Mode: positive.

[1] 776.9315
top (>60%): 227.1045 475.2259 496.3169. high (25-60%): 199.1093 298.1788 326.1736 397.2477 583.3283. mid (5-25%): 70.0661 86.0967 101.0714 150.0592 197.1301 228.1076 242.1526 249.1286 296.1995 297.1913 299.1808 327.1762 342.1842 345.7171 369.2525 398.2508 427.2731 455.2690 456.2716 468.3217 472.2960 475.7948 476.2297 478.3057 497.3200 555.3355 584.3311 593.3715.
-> Low-mass fragments fit 101.0714 C4H9N2O+, 86.0967 C5H12N+. No formula scored well. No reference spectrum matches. tR 4.6 min.

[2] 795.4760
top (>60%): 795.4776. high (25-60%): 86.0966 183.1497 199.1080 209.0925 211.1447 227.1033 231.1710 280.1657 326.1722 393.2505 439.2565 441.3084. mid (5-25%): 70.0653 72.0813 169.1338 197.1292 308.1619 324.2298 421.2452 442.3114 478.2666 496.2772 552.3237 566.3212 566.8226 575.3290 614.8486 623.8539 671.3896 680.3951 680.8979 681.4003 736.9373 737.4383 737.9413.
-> Low-mass fragments fit 169.1338 C9H17N2O+, 86.0966 C5H12N+, 72.0813 C4H10N+, 70.0653 C4H8N+. No formula scored well. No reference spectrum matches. tR 4.5 min.

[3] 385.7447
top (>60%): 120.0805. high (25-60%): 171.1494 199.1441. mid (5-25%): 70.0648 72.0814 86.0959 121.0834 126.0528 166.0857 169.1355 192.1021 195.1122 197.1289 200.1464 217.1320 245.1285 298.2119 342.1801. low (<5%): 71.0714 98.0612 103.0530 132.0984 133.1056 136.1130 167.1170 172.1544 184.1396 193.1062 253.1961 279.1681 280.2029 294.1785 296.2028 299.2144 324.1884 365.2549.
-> Low-mass fragments fit 171.1494 C9H19N2O+, 86.0959 C5H12N+, 70.0648 C4H8N+. No formula scored well. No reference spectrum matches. tR 4.5 min.

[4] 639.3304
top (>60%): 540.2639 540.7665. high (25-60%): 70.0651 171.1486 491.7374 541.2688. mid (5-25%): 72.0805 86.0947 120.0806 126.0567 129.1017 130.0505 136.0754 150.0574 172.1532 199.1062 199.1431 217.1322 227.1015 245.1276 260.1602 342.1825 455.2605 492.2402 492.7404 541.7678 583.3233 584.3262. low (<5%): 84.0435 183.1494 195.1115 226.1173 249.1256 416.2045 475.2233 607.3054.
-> Low-mass fragments fit 136.0754 C8H10NO+, 72.0805 C4H10N+, 70.0651 C4H8N+. No formula scored well. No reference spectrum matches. tR 4.4 min.

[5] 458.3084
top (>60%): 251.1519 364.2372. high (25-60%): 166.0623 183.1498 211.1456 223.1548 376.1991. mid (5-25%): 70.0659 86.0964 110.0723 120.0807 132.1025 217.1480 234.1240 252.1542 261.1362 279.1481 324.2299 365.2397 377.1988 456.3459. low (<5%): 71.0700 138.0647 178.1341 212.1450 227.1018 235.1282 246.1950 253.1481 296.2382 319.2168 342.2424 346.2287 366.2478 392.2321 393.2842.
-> Low-mass fragments fit 86.0964 C5H12N+. No formula scored well. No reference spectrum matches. tR 4.6 min.

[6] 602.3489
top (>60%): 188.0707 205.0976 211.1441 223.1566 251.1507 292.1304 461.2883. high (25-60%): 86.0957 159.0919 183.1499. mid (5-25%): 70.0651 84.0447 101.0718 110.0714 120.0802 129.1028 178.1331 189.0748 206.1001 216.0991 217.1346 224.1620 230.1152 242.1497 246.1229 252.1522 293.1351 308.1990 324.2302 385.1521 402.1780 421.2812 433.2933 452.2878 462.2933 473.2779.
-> Low-mass fragments fit 159.0919 C10H11N2+, 110.0714 C5H8N3+, 86.0957 C5H12N+, 84.0447 C4H6NO+, 70.0651 C4H8N+. No formula scored well. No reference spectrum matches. tR 4.5 min.

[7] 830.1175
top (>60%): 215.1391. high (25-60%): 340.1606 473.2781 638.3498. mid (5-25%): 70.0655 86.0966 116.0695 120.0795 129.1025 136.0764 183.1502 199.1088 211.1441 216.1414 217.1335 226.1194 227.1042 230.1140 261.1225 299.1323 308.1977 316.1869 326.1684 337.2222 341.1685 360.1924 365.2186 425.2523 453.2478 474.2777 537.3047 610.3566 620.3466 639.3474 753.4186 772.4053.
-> Low-mass fragments fit 86.0966 C5H12N+, 70.0655 C4H8N+. No formula scored well. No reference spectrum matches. tR 4.5 min.

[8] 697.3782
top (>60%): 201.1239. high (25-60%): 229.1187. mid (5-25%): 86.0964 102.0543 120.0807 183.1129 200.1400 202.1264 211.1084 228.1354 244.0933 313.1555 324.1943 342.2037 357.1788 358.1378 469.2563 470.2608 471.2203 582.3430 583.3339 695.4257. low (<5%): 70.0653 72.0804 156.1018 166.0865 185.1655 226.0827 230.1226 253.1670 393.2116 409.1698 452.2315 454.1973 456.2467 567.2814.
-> Low-mass fragments fit 102.0543 C4H8NO2+, 86.0964 C5H12N+. No formula scored well. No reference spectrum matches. tR 4.5 min.

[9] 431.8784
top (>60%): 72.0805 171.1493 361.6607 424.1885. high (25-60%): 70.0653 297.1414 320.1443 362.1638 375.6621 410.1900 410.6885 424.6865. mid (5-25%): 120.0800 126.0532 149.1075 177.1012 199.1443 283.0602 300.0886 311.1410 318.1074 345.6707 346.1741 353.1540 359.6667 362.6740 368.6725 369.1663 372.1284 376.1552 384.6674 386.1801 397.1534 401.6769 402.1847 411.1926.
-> Low-mass fragments fit 171.1493 C9H19N2O+, 149.1075 C9H13N2+, 72.0805 C4H10N+, 70.0653 C4H8N+. No formula scored well. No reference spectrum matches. tR 4.4 min.

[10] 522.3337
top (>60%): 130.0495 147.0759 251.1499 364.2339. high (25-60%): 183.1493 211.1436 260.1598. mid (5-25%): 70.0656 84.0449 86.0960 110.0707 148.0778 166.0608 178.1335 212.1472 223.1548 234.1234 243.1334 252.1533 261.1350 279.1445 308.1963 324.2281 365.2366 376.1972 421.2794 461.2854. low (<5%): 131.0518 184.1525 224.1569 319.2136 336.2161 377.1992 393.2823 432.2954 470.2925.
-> Low-mass fragments fit 147.0759 C5H11N2O3+, 130.0495 C5H8NO3+, 110.0707 C5H8N3+, 86.0960 C5H12N+, 84.0449 C4H6NO+, 70.0656 C4H8N+. No formula scored well. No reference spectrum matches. tR 4.5 min.

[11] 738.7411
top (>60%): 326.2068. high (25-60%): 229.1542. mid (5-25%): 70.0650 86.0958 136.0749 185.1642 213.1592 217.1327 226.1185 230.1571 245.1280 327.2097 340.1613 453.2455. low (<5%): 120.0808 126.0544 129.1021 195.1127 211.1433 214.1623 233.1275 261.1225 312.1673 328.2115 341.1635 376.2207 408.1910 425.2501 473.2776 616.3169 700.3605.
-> Low-mass fragments fit 86.0958 C5H12N+, 70.0650 C4H8N+. No formula scored well. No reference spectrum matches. tR 4.4 min.

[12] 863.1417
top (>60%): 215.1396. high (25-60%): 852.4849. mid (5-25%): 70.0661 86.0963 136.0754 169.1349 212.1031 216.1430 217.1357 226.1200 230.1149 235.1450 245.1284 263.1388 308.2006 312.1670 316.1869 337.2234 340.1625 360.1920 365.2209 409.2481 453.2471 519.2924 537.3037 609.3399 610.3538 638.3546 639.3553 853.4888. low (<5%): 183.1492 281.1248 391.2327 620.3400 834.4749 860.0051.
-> Low-mass fragments fit 136.0754 C8H10NO+, 86.0963 C5H12N+. No formula scored well. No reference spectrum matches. tR 4.6 min.

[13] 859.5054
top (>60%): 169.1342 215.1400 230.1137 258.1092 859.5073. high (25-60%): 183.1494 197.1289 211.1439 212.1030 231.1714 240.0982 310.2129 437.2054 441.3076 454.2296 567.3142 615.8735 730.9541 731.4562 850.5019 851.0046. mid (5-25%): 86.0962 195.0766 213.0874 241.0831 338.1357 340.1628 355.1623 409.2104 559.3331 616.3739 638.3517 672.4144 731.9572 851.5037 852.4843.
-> Low-mass fragments fit 86.0962 C5H12N+. No formula scored well. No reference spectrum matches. tR 4.5 min.

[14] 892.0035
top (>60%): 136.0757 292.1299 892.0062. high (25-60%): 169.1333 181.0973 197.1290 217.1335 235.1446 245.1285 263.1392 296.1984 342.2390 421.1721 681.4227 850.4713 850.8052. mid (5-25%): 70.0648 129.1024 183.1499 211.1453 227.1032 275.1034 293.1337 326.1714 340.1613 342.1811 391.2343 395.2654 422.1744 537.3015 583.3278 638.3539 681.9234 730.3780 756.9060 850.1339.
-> Low-mass fragments fit 169.1333 C9H17N2O+, 136.0757 C8H10NO+, 70.0648 C4H8N+. No formula scored well. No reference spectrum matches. tR 4.5 min.

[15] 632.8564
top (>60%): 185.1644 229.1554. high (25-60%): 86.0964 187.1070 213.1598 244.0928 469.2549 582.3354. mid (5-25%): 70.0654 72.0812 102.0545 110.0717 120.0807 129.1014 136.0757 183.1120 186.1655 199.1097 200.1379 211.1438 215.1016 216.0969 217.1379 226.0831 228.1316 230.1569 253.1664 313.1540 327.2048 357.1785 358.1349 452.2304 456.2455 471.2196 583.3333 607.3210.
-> Low-mass fragments fit 136.0757 C8H10NO+, 102.0545 C4H8NO2+, 86.0964 C5H12N+, 72.0812 C4H10N+, 70.0654 C4H8N+. No formula scored well. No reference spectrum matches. tR 4.5 min.

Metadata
Source given for the study: food metagenome
Mass spectrometer: maXis
Preparation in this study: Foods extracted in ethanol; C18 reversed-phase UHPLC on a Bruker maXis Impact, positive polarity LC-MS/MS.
Sample metadata: method: C18 RP-UHPLC, positive mode, maXis Impact; material: food; extract: ethanol; dose: 10x dilution
Title: FOOD Project - Plate 1
Tags: Global FoodOmics, plate_1, simple and complex
MassIVE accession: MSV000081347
